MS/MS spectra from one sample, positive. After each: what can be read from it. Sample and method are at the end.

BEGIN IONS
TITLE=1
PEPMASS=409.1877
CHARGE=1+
391.2621 1
310.3100 4
310.2736 1
295.1263 2
294.1234 18 C17H16N3O2+
267.1321 11
266.1286 100 C16H16N3O+
201.1232 6 C9H17N2O3+
185.1284 6 C9H17N2O2+
168.1018 1
109.1010 1
102.0912 1
86.0963 1
84.0808 2
END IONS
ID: Ion formula probably C22H25N4O4+. (p = 0.57). Elutes at 11.2 min.

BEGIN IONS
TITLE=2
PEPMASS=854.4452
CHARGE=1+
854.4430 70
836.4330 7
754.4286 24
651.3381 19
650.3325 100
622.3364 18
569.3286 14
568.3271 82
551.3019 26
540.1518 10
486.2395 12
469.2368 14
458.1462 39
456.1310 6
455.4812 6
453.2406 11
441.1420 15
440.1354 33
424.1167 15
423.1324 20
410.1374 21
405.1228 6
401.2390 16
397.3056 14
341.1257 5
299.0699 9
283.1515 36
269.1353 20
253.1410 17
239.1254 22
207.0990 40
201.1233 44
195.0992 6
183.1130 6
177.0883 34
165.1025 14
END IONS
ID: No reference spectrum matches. No confident formula. Small ions: 165.1025 C9H13N2O+. Elutes at 11.4 min.

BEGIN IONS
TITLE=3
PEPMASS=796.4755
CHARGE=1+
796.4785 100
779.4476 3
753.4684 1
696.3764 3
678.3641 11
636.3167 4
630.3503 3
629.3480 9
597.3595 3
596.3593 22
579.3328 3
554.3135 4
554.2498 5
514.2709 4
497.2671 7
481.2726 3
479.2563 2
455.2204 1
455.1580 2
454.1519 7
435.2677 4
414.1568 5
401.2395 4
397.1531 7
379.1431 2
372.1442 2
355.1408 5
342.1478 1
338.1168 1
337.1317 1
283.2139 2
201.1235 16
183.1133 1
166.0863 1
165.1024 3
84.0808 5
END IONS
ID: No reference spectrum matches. No confident formula. Losses from the precursor: NH3 to 779.4476. Small ions: 165.1024 C9H13N2O+, 84.0808 C5H10N+. Commonly read as 84.0808 (lysine or pipecolate immonium), though other structures fit. Elutes at 11.4 min.

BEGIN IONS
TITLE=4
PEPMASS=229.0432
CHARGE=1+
229.0430 47 C12H9N2OS+ precursor
188.1645 2
187.0868 3
145.0478 5
144.0444 100 C9H6NO+ (*C(=O)c1c[nH]c2ccccc12)
129.9958 1
121.0285 2
86.0059 29 C3H4NS+
END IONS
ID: [M+H]+ of C12H8N2OS, probably Indothiazinone, O=C(c1nccs1)c1c[nH]c2ccccc12. (p = 0.80). Elutes at 11.4 min.
Chance of each structure for C12H8N2OS [M+H]+: Indothiazinone, O=C(c1nccs1)c1c[nH]c2ccccc12, p=0.80 | none of these, p=0.20

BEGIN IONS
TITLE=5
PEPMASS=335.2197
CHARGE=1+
335.2186 100 C18H32NaO4+ precursor
317.2486 1
317.2096 3 C18H30NaO3+ (loss of H2O)
316.1991 1
303.1580 1
299.2006 2
294.0952 3
293.0918 4
186.1181 2
185.1148 35 C8H18NaO3+
181.1221 2 C11H17O2+
120.0805 1
109.1007 1
105.0695 1
95.0850 1
END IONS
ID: Ion formula probably C18H32NaO4+. (p = 0.66). Elutes at 11.2 min.

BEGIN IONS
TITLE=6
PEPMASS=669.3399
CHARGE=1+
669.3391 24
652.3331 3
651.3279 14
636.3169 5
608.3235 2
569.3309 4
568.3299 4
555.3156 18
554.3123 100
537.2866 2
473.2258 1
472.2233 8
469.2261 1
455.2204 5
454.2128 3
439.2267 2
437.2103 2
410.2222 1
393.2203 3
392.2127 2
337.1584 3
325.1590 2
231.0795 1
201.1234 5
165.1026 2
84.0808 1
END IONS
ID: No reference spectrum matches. No confident formula. Losses from the precursor: H2O to 651.3279. Elutes at 11.4 min.

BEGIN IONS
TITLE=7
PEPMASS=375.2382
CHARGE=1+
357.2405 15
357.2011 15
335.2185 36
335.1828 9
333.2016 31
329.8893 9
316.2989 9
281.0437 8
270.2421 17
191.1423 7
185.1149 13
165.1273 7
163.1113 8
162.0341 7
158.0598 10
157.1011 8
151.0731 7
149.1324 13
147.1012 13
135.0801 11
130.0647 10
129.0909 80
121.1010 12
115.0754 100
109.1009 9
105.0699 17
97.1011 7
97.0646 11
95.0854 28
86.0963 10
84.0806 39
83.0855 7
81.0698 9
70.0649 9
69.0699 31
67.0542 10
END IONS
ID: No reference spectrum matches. No confident formula. Small ions: 157.1011 C12H13+, 149.1324 C11H17+, 130.0647 C9H8N+, 121.1010 C9H13+, 115.0754 C6H11O2+, 109.1009 C8H13+, 105.0699 C8H9+, 97.1011 C7H13+, 95.0854 C7H11+, 86.0963 C5H12N+, 84.0806 C5H10N+, 83.0855 C6H11+, 81.0698 C6H9+, 70.0649 C4H8N+, 69.0699 C5H9+, 67.0542 C5H7+. Commonly read as 84.0806 (lysine or pipecolate immonium), though other structures fit. Elutes at 11.2 min.

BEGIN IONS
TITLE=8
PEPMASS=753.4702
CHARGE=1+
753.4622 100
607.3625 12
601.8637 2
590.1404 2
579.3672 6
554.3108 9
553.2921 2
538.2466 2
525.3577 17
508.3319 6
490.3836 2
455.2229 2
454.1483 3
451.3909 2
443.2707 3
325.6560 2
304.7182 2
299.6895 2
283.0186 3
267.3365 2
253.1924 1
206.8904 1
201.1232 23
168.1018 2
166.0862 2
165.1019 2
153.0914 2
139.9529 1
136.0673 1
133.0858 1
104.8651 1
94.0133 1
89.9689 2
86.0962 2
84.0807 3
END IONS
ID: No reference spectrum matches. No confident formula. Small ions: 86.0962 C5H12N+, 84.0807 C5H10N+. Elutes at 11.2 min.

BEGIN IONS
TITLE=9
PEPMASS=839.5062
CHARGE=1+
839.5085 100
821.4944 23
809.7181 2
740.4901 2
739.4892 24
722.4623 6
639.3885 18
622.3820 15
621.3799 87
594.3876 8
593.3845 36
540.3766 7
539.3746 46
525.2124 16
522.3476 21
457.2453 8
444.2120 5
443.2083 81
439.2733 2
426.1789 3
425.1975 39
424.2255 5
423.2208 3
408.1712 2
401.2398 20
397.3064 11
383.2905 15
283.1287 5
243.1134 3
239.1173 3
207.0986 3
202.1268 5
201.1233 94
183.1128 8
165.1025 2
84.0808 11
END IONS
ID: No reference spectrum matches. No confident formula. Losses from the precursor: H2O to 821.4944. Small ions: 84.0808 C5H10N+. Elutes at 11.4 min.

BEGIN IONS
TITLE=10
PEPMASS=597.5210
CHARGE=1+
597.5195 9 C35H69N2O5+ precursor
401.2395 17
398.3098 3
397.3061 16 C22H41N2O4+
385.2446 2
381.3103 2
373.3060 6 C20H41N2O4+
357.3105 6 C20H41N2O3+
356.2985 3
355.2950 33 C20H39N2O3+
351.3002 4
341.2794 6 C19H37N2O3+
338.2881 5
338.2684 9 C20H36NO3+
337.2843 53 C20H37N2O2+
323.2689 9 C19H35N2O2+
319.2740 10 C20H35N2O+
283.1512 6
283.1285 2
253.1407 3
237.1096 3
223.2057 4 C15H27O+
207.0988 11
202.1268 4
201.1233 63 C9H17N2O3+
183.1128 6 C9H15N2O2+
177.0883 14
165.1022 3
159.0764 3
141.0658 4
133.0971 3
116.0899 2
116.0706 5 C5H10NO2+
115.0866 100 C5H11N2O+
84.0808 10 C5H10N+
70.0652 24 C4H8N+
END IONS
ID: [M+H]+ of C35H68N2O5; a weak lead is 5-amino-2-(7-octadecanoyloxydodecanoylamino)pentanoic acid, CCCCCCCCCCCCCCCCCC(=O)OC(CCCCC)CCCCCC(=O)NC(CCCN)C(=O)O or something close to it. Likely class: Carboxylic acids and derivatives. (p = 0.53). Elutes at 11.4 min.

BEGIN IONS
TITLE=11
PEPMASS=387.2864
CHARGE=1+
387.2869 10 C20H39N2O5+ precursor
378.7216 4
378.2286 3
369.2747 9 C20H37N2O4+ (loss of H2O)
332.1335 7
331.1298 47
317.0916 6
298.2813 2
297.2785 7 C19H37O2+ (loss of CH2N2O3)
289.0965 3
287.2686 3
275.0672 3
270.2419 2
231.0777 2
220.1369 3
219.1339 79 C9H19N2O4+
202.1271 4
201.1233 76 C9H17N2O3+
183.1131 5 C9H15N2O2+
175.0156 5
168.1018 1
165.1023 8 C9H13N2O+
154.0862 9 C8H12NO2+
138.0912 3
133.1010 2
119.1178 6 C5H15N2O+
112.0393 2
109.1013 1
102.0913 13 C5H12NO+
100.0392 5 C4H6NO2+
95.0856 3
86.0963 2
85.0841 2
84.0808 100 C5H10N+
83.0491 2
81.0699 2
END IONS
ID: C20H39N2O5+; most likely C20H38N2O5 as [M+H]+. No structure assigned. (p = 0.86). Elutes at 11.5 min.

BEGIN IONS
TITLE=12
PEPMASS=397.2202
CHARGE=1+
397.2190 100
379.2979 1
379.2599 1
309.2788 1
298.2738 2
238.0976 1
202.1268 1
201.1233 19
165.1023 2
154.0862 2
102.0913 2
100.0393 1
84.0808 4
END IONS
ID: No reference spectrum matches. No confident formula. Small ions: 165.1023 C9H13N2O+, 102.0913 C5H12NO+, 100.0393 C4H6NO2+, 84.0808 C5H10N+. Commonly read as 84.0808 (lysine or pipecolate immonium), though other structures fit. Elutes at 11.3 min.

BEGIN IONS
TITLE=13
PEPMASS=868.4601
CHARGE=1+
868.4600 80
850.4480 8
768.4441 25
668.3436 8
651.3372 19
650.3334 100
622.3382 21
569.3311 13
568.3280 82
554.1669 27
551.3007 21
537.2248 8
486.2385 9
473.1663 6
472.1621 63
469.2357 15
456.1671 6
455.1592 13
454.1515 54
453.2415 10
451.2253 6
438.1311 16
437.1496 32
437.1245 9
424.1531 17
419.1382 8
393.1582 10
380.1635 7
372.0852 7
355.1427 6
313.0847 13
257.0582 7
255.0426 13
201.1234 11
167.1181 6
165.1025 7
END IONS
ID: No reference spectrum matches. No confident formula. Small ions: 167.1181 C9H15N2O+, 165.1025 C9H13N2O+. Elutes at 11.5 min.

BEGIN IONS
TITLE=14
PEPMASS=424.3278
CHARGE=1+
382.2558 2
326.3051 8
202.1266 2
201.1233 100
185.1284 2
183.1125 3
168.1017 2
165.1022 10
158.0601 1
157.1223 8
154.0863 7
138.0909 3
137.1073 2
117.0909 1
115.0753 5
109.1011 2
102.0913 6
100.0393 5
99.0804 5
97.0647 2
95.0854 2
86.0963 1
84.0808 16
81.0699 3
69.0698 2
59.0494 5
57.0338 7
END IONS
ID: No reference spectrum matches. Formula candidates: C22H42N5O3+ (score 0.26, explains 94%). Small ions: 165.1022 C9H13N2O+, 157.1223 C9H17O2+, 154.0863 C8H12NO2+, 100.0393 C4H6NO2+, 84.0808 C5H10N+, 57.0338 C3H5O+. Commonly read as 84.0808 (lysine or pipecolate immonium), though other structures fit. Elutes at 11.4 min.

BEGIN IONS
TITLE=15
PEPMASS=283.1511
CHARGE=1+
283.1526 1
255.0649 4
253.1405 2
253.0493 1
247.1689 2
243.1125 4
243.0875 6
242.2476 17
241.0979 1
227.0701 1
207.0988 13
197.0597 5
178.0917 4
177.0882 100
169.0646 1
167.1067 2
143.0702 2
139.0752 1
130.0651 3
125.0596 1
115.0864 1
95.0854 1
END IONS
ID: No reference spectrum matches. No confident formula. Elutes at 11.5 min.

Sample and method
Sample origin: Micromonospora chokoriensis
Instrument: Q Exactive
Preparation in this study: Bligh and Dyer liquid-liquid extraction of agar-grown cultures; dried lower layer reconstituted in methanol; LC-MS/MS on Q Exactive.
Extract: Bligh and Dyer extraction, lower layer, methanol reconstituted
Medium: A1 agar
Method: Q Exactive
Data set: Micromonospora DesFerrioxamines
Accession: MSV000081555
